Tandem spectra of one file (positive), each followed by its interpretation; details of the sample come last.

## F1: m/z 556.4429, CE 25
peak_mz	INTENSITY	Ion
89.060	1000	C4H9O2+
133.086	728	C6H13O3+
177.112	268
283.263	195
365.938	156
371.227	225
394.115	148
Result: Likely Octaethylene glycol monododecyl ether, CCCCCCCCCCCCOCCOCCOCCOCCOCCOCCOCCOCCO or a close isomer (C28H58O9, [M+NH4]+). Class: Organooxygen compounds. Elutes at 1150 s.
Chance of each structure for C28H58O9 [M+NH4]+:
  Octaethylene glycol monododecyl ether, CCCCCCCCCCCCOCCOCCOCCOCCOCCOCCOCCOCCO 0.74
  not listed 0.26

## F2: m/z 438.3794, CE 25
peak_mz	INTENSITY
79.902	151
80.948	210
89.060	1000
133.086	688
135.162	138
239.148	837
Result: Ion C23H52NO6+, likely [M+NH4]+ of C23H48O6; structure open. This scan alone may not settle the call. Elutes at 1148 s.
Chance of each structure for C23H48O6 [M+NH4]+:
  2-[2-[2-[2-(2-tridecoxyethoxy)ethoxy]ethoxy]ethoxy]ethanol, CCCCCCCCCCCCCOCCOCCOCCOCCOCCO 0.34
  not listed 0.66

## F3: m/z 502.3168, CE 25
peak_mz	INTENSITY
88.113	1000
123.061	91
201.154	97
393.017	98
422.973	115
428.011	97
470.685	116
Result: By mass alone: 88.113 C5H14N+. Ranked ion formulas (unconfirmed): C29H44NO6+ 0.20. Elutes at 1148 s.

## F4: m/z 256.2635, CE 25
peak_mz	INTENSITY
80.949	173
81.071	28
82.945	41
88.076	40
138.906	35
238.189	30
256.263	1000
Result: Best ion formula, uncertain: C16H34NO+. This scan alone may not settle the call. Elutes at 1150 s.

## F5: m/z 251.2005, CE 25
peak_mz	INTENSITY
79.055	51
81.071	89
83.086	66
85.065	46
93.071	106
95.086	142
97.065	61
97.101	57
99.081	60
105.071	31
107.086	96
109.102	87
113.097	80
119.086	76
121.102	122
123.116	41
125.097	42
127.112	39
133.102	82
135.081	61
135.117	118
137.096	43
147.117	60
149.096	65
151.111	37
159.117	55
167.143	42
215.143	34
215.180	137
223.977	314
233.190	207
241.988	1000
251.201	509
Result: Ion formula C16H27O2+; adduct and structure open. Elutes at 1149 s.

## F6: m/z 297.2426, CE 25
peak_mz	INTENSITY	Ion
81.070	289	C6H9+
83.086	182	C6H11+
95.086	450	C7H11+
109.102	307	C8H13+
119.086	174	C9H11+
121.101	323	C9H13+
135.117	162	C10H15+
169.158	162
183.174	233	C12H23O+
233.225	171
243.211	203	C18H27+
261.221	236
279.232	1000
Result: Ion formula C18H33O3+; adduct and structure open. Elutes at 1149 s.

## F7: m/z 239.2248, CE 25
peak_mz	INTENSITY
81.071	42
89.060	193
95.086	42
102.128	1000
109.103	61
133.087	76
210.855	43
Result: By mass alone: 102.128 C6H16N+. The spectrum may be mixed. Elutes at 1150 s.

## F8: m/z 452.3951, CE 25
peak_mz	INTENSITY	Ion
89.060	1000
102.128	797
133.086	459
239.149	824	C10H23O6+
Result: Best ion formula, uncertain: C24H54NO6+. Elutes at 1148 s.

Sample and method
Organism: Homo sapiens
Acquired on: Thermo Q Exactive Orbitrap
Medium: DMEM with 10% fetal bovine serum
Material: renal cancer cells
Method: positive ion mode
Extract: methanol-chloroform lipid extraction
Strain: RCC4
Genotype: STBD1 knockdown (shSTBD1)
Data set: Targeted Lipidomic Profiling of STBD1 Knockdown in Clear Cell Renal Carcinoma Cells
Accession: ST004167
